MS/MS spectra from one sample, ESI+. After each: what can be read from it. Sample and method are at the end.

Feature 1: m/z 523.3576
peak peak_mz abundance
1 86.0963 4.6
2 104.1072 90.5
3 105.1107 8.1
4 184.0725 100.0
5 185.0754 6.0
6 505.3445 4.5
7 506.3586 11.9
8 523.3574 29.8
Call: Ion formula probably C26H53NO7P+. Class: Glycerophospholipids. What was isolated is the M+1 isotope of that ion. Estimated probability 0.88. Eluted at 8.5 min.

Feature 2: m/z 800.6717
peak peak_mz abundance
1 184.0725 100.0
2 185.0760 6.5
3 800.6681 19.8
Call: Probably SM 41:2;O2, C46H91N2O6P, as [M+H]+. What was isolated is the M+1 isotope of that ion. Estimated probability 0.74. Eluted at 9.9 min.

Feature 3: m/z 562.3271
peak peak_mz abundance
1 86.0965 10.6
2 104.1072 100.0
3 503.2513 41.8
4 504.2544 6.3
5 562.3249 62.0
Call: Probably LPC 18:0, C26H54NO7P, as [M+K]+. Estimated probability 0.86. Eluted at 11.3 min.
Peak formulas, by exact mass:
562.3249: C26H54KNO7P+ precursor
503.2513: C23H45KO7P+ loss of C3H9N
104.1072: C5H14NO+
86.0965: C5H12N+

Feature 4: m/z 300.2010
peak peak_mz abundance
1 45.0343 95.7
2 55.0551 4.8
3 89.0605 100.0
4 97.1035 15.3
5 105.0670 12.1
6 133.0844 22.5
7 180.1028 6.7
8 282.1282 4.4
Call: [M+NH4]+ of C12H26O7, probably Hexaethylene glycol, OCCOCCOCCOCCOCCOCCO. Estimated probability 0.90. Eluted at 13.7 min.
Possible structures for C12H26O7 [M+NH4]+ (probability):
0.90 Hexaethylene glycol, OCCOCCOCCOCCOCCOCCO
0.10 other
Peak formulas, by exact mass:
89.0605: C4H9O2+
55.0551: C4H7+
45.0343: C2H5O+

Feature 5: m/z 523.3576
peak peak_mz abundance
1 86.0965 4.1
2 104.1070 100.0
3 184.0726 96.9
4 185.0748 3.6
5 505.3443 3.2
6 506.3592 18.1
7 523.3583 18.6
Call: Ion formula C26H53NO7P+; adduct and structure open. Class: Glycerophospholipids. What was isolated is the M+1 isotope of that ion. Estimated probability 0.94. Eluted at 11.9 min.

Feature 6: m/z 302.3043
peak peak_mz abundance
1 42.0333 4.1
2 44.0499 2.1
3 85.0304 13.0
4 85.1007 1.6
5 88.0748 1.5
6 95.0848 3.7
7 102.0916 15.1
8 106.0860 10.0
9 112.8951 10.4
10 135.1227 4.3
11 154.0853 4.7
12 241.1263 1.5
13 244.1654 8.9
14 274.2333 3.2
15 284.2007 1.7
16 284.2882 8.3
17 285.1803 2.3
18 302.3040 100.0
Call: Ion formula C18H40NO2+; adduct and structure open. Eluted at 13.9 min.

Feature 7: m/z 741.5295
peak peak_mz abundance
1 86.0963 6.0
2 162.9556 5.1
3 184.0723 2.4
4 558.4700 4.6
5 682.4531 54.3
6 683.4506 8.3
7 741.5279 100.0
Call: Losses from the precursor: C3H9N to 682.4531. Low-mass fragments fit 86.0963 C5H12N+. Eluted at 10.6 min.

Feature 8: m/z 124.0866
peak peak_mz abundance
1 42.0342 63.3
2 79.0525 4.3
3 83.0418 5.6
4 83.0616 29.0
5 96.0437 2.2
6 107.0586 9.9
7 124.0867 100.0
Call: Ion formula C6H10N3+; adduct and structure open. A better scan would help confirm this. Estimated probability 0.96. Eluted at 8.3 min.
Peak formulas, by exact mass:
124.0867: C6H10N3+ precursor
42.0342: C2H4N+ loss of C4H6N2

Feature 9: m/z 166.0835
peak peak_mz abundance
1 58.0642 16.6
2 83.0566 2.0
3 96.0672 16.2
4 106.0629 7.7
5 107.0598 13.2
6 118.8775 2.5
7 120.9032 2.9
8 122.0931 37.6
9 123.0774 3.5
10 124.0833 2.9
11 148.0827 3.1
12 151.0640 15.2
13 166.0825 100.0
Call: Ion formula probably C7H13NNaO2+. Estimated probability 0.84. Eluted at 15.2 min.
Peak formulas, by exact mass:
166.0825: C7H13NNaO2+ precursor
123.0774: C6H12NaO+ loss of HNCO
122.0931: C6H13NNa+ loss of CO2
106.0629: C5H9NNa+ loss of C2H4O2
58.0642: C3H8N+ loss of C4H5NaO2

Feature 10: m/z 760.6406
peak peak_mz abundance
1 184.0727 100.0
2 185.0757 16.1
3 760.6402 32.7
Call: Lipid SM 38:1;O2 (C43H87N2O6P, [M+H]+); chains and positions are not fixed. What was isolated is the M+1 isotope of that ion. Estimated probability 0.92. Eluted at 10.0 min.

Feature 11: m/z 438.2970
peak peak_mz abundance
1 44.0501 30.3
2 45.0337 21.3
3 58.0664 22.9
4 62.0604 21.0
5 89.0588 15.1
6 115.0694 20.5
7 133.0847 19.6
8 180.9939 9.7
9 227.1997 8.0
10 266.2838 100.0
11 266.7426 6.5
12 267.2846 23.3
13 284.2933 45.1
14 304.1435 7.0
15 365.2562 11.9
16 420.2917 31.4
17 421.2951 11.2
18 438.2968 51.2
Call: Tentatively the lipid LPE O-16:1 (C21H44NO6P, [M+H]+). Estimated probability 0.55. Eluted at 14.3 min.
Peak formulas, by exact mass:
438.2968: C21H45NO6P+ precursor
284.2933: C18H38NO+ loss of C3H7O5P
266.2838: C18H36N+ loss of C3H9O6P
227.1997: C14H27O2+
62.0604: C2H8NO+
45.0337: C2H5O+
44.0501: C2H6N+

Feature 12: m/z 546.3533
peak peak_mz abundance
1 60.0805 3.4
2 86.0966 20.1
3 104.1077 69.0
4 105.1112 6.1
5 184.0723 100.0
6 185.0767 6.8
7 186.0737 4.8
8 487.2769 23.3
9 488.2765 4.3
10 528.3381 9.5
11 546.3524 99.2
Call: Ion formula probably C26H54NNaO7P+. Class: Glycerophospholipids. Estimated probability 0.67. Eluted at 7.7 min.
Peak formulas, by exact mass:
546.3524: C26H54NNaO7P+ precursor
528.3381: C26H52NNaO6P+ loss of H2O
488.2765: C22H44NNaO7P+ loss of C4H10
487.2769: C23H45NaO7P+ loss of C3H9N
186.0737: C6H13NNaO4+
104.1077: C5H14NO+
86.0966: C5H12N+

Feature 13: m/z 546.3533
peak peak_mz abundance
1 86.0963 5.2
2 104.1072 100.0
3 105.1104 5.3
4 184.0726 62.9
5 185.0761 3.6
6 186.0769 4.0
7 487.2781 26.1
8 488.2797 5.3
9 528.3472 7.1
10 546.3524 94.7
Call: Probably LPC 18:0, C26H54NO7P, as [M+Na]+. This ion alone may not settle the call. Estimated probability 0.84. Eluted at 8.7 min.
Peak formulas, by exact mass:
546.3524: C26H54NNaO7P+ precursor
487.2781: C23H45NaO7P+ loss of C3H9N
104.1072: C5H14NO+
86.0963: C5H12N+

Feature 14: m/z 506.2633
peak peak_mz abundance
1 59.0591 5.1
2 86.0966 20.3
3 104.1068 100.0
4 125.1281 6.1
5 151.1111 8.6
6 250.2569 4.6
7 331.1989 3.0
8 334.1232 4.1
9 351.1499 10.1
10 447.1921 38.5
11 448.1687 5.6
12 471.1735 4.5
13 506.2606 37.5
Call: Probably LPC 14:0, C22H46NO7P, as [M+K]+. Estimated probability 0.80. Eluted at 12.9 min.
Peak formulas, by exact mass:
506.2606: C22H46KNO7P+ precursor
447.1921: C19H37KO7P+ loss of C3H9N
151.1111: C10H15O+
104.1068: C5H14NO+
86.0966: C5H12N+

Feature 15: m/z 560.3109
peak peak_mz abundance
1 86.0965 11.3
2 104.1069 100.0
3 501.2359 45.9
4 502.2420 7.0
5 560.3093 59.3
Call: Probably LPC 18:1, C26H52NO7P, as [M+K]+. Estimated probability 0.89. Eluted at 11.3 min.
Peak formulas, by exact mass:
560.3093: C26H52KNO7P+ precursor
501.2359: C23H43KO7P+ loss of C3H9N
104.1069: C5H14NO+
86.0965: C5H12N+

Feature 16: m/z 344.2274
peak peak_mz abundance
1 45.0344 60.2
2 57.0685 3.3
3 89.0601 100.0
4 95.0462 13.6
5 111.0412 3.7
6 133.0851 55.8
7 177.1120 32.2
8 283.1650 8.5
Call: [M+NH4]+ of C14H30O8; probably heptaethylene glycol, OCCOCCOCCOCCOCCOCCOCCO or a near isomer. Class: Organooxygen compounds. Estimated probability 0.87. Eluted at 13.5 min.
Possible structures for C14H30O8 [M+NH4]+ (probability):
0.44 heptaethylene glycol, OCCOCCOCCOCCOCCOCCOCCO
0.56 other
Peak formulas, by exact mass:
177.1120: C8H17O4+ loss of C6H17NO4
133.0851: C6H13O3+
89.0601: C4H9O2+
45.0344: C2H5O+

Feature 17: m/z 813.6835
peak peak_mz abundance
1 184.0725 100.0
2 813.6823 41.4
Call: Probably SM 42:2;O2, C47H93N2O6P, as [M+H]+. Estimated probability 0.86. Eluted at 10.0 min.
Peak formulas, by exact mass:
813.6823: C47H94N2O6P+ precursor
184.0725: C5H15NO4P+

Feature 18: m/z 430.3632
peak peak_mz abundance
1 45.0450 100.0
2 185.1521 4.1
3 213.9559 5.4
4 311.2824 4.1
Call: Tentative formulas, best first: C23H48N3O4+ 0.35. Eluted at 14.9 min.

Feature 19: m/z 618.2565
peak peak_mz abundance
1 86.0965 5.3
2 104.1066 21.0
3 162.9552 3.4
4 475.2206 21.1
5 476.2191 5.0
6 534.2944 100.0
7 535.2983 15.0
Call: Low-mass fragments fit 104.1066 C5H14NO+, 86.0965 C5H12N+. Eluted at 11.3 min.

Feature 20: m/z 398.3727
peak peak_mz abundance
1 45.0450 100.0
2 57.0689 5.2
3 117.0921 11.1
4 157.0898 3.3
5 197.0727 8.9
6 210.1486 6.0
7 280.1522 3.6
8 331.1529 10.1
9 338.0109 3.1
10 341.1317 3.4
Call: Low-mass fragments fit 57.0689 C4H9+. Tentative formulas, best first: C23H48N3O2+ 0.22. Eluted at 13.7 min.

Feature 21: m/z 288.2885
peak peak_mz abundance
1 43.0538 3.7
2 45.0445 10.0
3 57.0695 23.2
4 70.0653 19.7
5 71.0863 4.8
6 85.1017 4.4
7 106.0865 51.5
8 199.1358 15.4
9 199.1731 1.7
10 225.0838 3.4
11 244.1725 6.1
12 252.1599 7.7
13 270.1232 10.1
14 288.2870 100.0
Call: Ion formula C17H38NO2+; adduct and structure open. Estimated probability 0.95. Eluted at 13.4 min.
Possible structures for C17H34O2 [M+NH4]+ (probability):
0.29 Methyl hexadecanoate, CCCCCCCCCCCCCCCC(=O)OC
0.04 FA 17:0, CCCCCCCCCCCCCCCCC(=O)O
0.67 other
Peak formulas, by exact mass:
288.2870: C17H38NO2+ precursor
106.0865: C4H12NO2+ loss of C13H26
85.1017: C6H13+
71.0863: C5H11+
70.0653: C4H8N+
57.0695: C4H9+
43.0538: C3H7+

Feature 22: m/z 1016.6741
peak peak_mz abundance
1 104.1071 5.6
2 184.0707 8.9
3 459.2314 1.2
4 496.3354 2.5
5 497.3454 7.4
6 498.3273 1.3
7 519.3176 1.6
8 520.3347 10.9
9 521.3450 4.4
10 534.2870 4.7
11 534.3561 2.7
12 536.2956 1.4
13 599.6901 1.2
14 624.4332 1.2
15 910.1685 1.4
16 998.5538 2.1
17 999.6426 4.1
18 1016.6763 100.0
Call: Losses from the precursor: NH3 to 999.6426. Low-mass fragments fit 104.1071 C5H14NO+. Eluted at 12.5 min.

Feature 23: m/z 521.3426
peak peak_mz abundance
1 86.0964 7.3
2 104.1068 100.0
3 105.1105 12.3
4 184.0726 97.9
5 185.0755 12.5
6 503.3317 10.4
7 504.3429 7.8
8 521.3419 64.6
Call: Tentatively the lipid LPC 18:2 (C26H50NO7P, [M+H]+). What was isolated is the M+1 isotope of that ion. Estimated probability 0.67. Eluted at 9.3 min.

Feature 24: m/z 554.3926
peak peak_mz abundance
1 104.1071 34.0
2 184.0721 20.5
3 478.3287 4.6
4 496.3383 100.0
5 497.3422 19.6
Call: C26H57N3O7P+; most likely C26H53N2O7P as [M+NH4]+. No structure assigned. Estimated probability 0.70. Eluted at 12.6 min.
Peak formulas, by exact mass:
496.3383: C24H51NO7P+ loss of C2H6N2
478.3287: C24H49NO6P+ loss of C2H8N2O
104.1071: C5H14NO+

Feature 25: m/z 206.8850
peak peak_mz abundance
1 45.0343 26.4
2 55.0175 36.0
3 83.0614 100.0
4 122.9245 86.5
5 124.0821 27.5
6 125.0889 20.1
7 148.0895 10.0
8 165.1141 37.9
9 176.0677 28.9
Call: Not annotated. Eluted at 11.6 min.

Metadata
Organism: Homo sapiens
Acquired on: 6545 Q-TOF LC/MS
Dose: 5 uL injection
Data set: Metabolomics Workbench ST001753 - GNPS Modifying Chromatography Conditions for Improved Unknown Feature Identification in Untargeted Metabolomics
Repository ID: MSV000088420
